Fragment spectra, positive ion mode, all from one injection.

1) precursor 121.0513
121.0510:999(precursor) 94.0402:606(C4H4N3+ (HCN lost)) 67.0295:137(C3H3N2+ (C2H2N2 lost)) 60.9873:111 52.0187:67(C3H2N+ (C2H3N3 lost)) 79.9420:49 43.0296:37 79.0554:13
Annotation?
Likely Purine, c1ncc2nc[nH]c2n1 (C5H4N4, [M+H]+).
Ranked candidates for C5H4N4 [M+H]+: Purine, c1ncc2nc[nH]c2n1 (0.80) | 4-aminopyrimidine-5-carbonitrile, N#Cc1cncnc1N (0.04) | 1H-pyrrolo[2,3-d]imidazol-5-imine, N=C1C=c2[nH]cnc2=N1 (0.03) | not listed (0.13)

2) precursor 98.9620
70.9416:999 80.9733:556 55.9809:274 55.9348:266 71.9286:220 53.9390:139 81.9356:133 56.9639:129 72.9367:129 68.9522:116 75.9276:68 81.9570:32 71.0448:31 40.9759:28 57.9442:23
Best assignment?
Reads as inorganic or metal-containing ion.

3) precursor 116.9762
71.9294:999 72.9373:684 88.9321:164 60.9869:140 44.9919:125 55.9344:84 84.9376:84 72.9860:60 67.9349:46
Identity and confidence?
Reads as inorganic or metal-containing ion.

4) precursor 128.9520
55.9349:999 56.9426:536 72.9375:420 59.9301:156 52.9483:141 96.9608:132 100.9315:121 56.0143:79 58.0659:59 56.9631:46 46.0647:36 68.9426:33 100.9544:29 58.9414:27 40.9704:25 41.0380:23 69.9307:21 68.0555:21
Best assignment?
Reads as inorganic or metal-containing ion.

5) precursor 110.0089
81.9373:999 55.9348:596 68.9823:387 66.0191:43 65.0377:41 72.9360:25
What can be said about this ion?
Reads as inorganic or metal-containing ion.

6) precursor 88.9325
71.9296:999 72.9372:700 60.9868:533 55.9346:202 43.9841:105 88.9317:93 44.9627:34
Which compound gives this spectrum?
Reads as inorganic or metal-containing ion.

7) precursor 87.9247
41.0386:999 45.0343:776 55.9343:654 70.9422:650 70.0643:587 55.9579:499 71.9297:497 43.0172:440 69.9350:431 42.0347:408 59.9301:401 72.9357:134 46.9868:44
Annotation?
Reads as inorganic or metal-containing ion. A better scan would help confirm this.

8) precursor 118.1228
59.0734:999 58.0657:869(C3H8N+ (C3H8O lost)) 44.0502:397(C2H6N+ (C4H10O lost)) 72.0808:250(C4H10N+ (C2H6O lost)) 72.9367:246 45.0344:234(C2H5O+ (C4H11N lost)) 100.1122:160(C6H14N+ (H2O lost)) 118.1220:102(precursor) 74.0968:97(C4H12N+ (C2H4O lost)) 71.9295:87 67.9355:59 46.0658:47(C2H8N+ (C4H8O lost)) 89.9393:30 76.9333:27 60.9849:22
What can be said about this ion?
Likely N,N-Diethylethanolamine, CCN(CC)CCO (C6H15NO, [M+H]+).
Ranked candidates for C6H15NO [M+H]+: N,N-Diethylethanolamine, CCN(CC)CCO (0.79) | not listed (0.21)

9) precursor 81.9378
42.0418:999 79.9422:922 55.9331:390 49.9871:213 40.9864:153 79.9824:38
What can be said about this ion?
Reads as inorganic or metal-containing ion.

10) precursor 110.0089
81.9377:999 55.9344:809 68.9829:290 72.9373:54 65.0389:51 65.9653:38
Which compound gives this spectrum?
Reads as inorganic or metal-containing ion.

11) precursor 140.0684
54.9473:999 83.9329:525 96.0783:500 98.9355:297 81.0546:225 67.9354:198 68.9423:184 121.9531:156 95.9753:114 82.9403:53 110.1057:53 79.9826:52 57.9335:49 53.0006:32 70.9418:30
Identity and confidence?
Best ion formula, uncertain: C5H11NNaO2+. The call may need more than this one scan. Much of the strong signal is not assigned to this ion.

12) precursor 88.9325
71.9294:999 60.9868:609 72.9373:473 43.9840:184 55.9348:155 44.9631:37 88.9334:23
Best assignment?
Reads as inorganic or metal-containing ion.

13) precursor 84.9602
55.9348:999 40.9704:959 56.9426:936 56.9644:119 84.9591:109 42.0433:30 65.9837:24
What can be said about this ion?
Reads as inorganic or metal-containing ion.

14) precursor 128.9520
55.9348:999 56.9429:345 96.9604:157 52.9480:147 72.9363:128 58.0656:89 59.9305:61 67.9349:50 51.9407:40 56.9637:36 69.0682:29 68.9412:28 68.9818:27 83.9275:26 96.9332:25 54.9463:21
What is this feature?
Reads as inorganic or metal-containing ion.

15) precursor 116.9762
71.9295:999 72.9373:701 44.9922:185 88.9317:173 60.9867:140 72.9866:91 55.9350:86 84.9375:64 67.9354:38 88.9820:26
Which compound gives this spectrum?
Reads as inorganic or metal-containing ion.

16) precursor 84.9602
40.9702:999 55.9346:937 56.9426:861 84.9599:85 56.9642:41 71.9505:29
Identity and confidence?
Reads as inorganic or metal-containing ion.

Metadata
Organism: Homo sapiens
Instrument: 6545 Q-TOF LC/MS
This injection: dose: 10 uL injection
Study: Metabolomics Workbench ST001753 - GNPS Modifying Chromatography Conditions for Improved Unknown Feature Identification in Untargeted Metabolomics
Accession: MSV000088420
